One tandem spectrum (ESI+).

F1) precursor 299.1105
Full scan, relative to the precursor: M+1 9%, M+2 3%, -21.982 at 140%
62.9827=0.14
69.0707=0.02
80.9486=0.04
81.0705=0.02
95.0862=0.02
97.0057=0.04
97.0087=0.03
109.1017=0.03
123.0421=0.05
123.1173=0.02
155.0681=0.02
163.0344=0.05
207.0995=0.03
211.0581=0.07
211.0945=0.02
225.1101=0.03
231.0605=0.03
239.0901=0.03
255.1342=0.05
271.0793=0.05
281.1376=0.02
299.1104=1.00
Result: Composition C12H20NaO7+; not identified further. (p = 0.99). Observed at 1906 s. CE 27.5.
Annotated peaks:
  69.0707: C5H9+
  81.0705: C6H9+
  95.0862: C7H11+
  109.1017: C8H13+
  123.0421: C5H8NaO2+
  123.1173: C9H15+
  155.0681: C6H12NaO3+
  207.0995: C10H16NaO3+ loss of C2H4O4
  211.0581: C8H12NaO5+ loss of C4H8O2
  211.0945: C9H16NaO4+ loss of C3H4O3
  225.1101: C10H18NaO4+ loss of C2H2O3
  239.0901: C10H16NaO5+ loss of C2H4O2
  271.0793: C10H16NaO7+ loss of C2H4
  299.1104: C12H20NaO7+ (precursor)

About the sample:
Source: Homo sapiens
Instrument: Thermo Q Exactive Orbitrap
Sample: strain: TERT-hWA; time: day 12; extract: ACN phase; method: ACN phase; reversed phase C18; positive mode; material: Adipocyte spheroids; treatment: adipogenic differentiation cocktail
Data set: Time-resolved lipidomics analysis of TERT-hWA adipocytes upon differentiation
